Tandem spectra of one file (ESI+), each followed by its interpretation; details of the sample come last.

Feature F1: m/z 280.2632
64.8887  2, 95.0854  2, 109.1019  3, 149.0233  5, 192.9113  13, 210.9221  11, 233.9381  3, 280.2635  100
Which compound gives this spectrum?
Ion formula probably C18H34NO+. This scan alone may not settle the call. RT = 7.2 min

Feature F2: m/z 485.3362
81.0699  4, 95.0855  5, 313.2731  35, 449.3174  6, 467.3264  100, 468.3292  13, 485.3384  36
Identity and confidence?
Ion formula probably C29H45N2O4+. This scan alone may not settle the call. (p = 0.70). RT = 6.5 min.
Peak assignments: 81.0699 C6H9+; 95.0855 C7H11+; 313.2731 C19H37O3+ loss of C10H8N2O; 449.3174 C29H41N2O2+ loss of 2 H2O; 467.3264 C29H43N2O3+ loss of H2O; 485.3384 C29H45N2O4+ (precursor)

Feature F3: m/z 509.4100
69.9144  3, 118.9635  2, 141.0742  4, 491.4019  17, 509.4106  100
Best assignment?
Ion formula probably C33H53N2O2+. (p = 0.81). RT = 8.0 min.
Peak assignments: 491.4019 C33H51N2O+ loss of H2O; 509.4106 C33H53N2O2+ (precursor)
Candidates for C33H52N2O2 [M+H]+, with the chance of each: Cc1ncc2c(n1)C(C)(C)C1CCC3(C)C(CC(O)C4C(C5(C)CCCC(C)(C)O5)CCC43C)C1(C)C2 (0.27); CC(C)=CCCC(C)(O)C1CCC2(C)C1C(O)CC1C3(C)Cc4cnc(C)nc4C(C)(C)C3CCC12C (0.07); CC(C)CCCC(C)C1CCC2C3CC=C4CC(C(CC(=O)O)c5cnc[nH]5)CCC4(C)C3CCC12C (0.06); not listed (0.60)

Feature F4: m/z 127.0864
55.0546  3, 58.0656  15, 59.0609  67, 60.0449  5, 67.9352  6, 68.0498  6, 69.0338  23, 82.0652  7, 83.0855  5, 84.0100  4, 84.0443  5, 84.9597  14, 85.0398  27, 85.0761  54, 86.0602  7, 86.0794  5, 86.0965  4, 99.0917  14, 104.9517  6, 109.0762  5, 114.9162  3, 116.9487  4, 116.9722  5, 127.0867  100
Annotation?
Tentatively 2,4-dimethyl-4,5-dihydro-1H-pyrimidin-6-one, CC1=NC(C)CC(=O)N1 (C6H10N2O, [M+H]+). (p = 0.62). RT = 8.4 min.
Peak assignments: 55.0546 C4H7+ loss of C2H4N2O; 58.0656 C3H8N+ loss of C3H3NO; 59.0609 C2H7N2+ loss of C4H4O; 60.0449 C2H6NO+ loss of C4H5N; 68.0498 C4H6N+ loss of C2H5NO; 69.0338 C4H5O+ loss of C2H6N2; 82.0652 C5H8N+ loss of CH3NO; 84.0443 C4H6NO+ loss of C2H5N; 85.0398 C3H5N2O+ loss of C3H6; 85.0761 C4H9N2+ loss of C2H2O; 86.0602 C4H8NO+ loss of C2H3N; 99.0917 C5H11N2+ loss of CO; 109.0762 C6H9N2+ loss of H2O; 127.0867 C6H11N2O+ (precursor)
Candidates for C6H10N2O [M+H]+, with the chance of each: 2,4-dimethyl-4,5-dihydro-1H-pyrimidin-6-one, CC1=NC(C)CC(=O)N1 (0.62); 2-methyl-1,4,5,6-tetrahydro-1,3-diazepin-7-one, CC1=NCCCC(=O)N1 (0.04); not listed (0.34)

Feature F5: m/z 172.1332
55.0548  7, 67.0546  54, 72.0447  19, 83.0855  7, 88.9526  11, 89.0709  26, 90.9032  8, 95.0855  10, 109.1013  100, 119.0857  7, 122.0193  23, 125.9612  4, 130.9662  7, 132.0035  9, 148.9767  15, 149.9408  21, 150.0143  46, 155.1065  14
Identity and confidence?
Ion formula probably C9H18NO2+. May be an in-source fragment. (p = 0.81). RT = 6.9 min.
Peak assignments: 55.0548 C4H7+ loss of C5H11NO2; 67.0546 C5H7+ loss of C4H11NO2; 72.0447 C3H6NO+ loss of C6H12O; 83.0855 C6H11+ loss of C3H7NO2; 95.0855 C7H11+ loss of C2H7NO2; 109.1013 C8H13+ loss of CH5NO2; 119.0857 C9H11+ loss of 2 H2O + NH3; 155.1065 C9H15O2+ loss of NH3

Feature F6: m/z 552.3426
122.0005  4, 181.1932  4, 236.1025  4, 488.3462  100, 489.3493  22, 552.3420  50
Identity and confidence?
Tentative formulas, best first: C28H52NNaO6P+, score 0.11. RT = 6.3 min

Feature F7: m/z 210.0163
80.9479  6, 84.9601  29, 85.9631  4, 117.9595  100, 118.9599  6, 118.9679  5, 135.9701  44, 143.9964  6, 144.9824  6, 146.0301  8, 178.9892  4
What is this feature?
Reads as inorganic or metal-containing ion. (p = 0.80). RT = 7.5 min

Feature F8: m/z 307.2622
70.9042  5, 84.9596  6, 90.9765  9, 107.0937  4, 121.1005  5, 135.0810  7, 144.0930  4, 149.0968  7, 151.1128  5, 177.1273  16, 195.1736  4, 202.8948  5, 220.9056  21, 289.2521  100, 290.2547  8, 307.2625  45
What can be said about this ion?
Ion formula probably C20H35O2+. (p = 0.59). RT = 7.0 min.
Peak assignments: 121.1005 C9H13+ loss of C11H22O2; 135.0810 C9H11O+ loss of C11H24O; 149.0968 C10H13O+ loss of C10H22O; 151.1128 C10H15O+ loss of C10H20O; 177.1273 C12H17O+ loss of C8H18O; 195.1736 C13H23O+ loss of C7H12O; 289.2521 C20H33O+ loss of H2O; 307.2625 C20H35O2+ (precursor)

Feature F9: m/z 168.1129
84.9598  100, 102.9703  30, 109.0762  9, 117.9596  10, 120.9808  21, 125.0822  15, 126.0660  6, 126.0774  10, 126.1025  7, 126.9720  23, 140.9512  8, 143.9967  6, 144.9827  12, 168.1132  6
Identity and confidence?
The ion is C8H14N3O+. This ion alone may not settle the call. Some main peaks are unassigned, so the spectrum may be mixed. RT = 8.1 min

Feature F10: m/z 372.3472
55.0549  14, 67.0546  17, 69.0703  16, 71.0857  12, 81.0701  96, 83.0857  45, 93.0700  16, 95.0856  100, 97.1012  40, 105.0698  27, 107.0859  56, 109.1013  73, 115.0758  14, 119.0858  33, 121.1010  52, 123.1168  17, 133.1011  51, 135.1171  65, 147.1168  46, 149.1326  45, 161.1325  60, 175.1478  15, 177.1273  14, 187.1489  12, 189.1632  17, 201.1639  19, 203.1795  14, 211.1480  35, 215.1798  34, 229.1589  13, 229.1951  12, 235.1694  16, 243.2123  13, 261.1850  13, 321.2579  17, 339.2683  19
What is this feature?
Tentative formulas, best first: C22H46NO3+, score 0.77. The first would be C22H45NO3 as [M+H]+. Assuming C22H46NO3+: fragment formulas: 203.1795 C15H23+, 201.1639 C15H21+, 189.1632 C14H21+, 187.1489 C14H19+, 177.1273 C12H17O+, 175.1478 C13H19+, 161.1325 C12H17+, 149.1326 C11H17+, 147.1168 C11H15+, 135.1171 C10H15+, 133.1011 C10H13+, 123.1168 C9H15+, 121.1010 C9H13+, 119.0858 C9H11+, 115.0758 C6H11O2+, 109.1013 C8H13+, 107.0859 C8H11+, 105.0698 C8H9+, 97.1012 C7H13+, 95.0856 C7H11+, 93.0700 C7H9+, 83.0857 C6H11+, 81.0701 C6H9+, 71.0857 C5H11+, 69.0703 C5H9+, 67.0546 C5H7+, 55.0549 C4H7+. RT = 6.6 min

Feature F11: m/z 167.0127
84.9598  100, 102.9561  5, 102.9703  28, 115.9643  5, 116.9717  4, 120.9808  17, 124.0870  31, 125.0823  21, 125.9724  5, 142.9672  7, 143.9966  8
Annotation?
Reads as inorganic or metal-containing ion. (p = 0.80). RT = 8.3 min

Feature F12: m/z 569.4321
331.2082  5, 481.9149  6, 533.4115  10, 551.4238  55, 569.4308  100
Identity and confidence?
Ion formula probably C35H57N2O4+. This scan alone may not settle the call. RT = 6.2 min

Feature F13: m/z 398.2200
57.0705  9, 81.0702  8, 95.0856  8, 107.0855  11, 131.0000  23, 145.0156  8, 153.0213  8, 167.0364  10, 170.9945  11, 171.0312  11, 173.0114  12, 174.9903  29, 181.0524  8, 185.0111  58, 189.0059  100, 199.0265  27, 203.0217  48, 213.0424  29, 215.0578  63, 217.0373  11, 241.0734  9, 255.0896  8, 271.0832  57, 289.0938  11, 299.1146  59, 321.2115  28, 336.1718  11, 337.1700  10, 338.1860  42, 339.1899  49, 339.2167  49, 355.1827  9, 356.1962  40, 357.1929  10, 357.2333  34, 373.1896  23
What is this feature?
By mass alone: 107.0855 C8H11+, 95.0856 C7H11+, 81.0702 C6H9+, 57.0705 C4H9+. RT = 6.9 min

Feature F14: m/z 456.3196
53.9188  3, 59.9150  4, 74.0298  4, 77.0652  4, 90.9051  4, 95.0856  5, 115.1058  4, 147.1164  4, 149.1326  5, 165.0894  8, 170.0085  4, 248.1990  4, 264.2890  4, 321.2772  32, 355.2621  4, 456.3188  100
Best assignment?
By mass alone: 170.0085 C6H4NO5+, 149.1326 C11H17+, 147.1164 C11H15+, 95.0856 C7H11+. RT = 7.1 min

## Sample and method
Source: Rattus norvegicus
MS platform: maXis
Material: feces
Method: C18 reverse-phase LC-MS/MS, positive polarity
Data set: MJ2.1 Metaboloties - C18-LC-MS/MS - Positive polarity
Keywords: MJ2.1 metabolites
Accession: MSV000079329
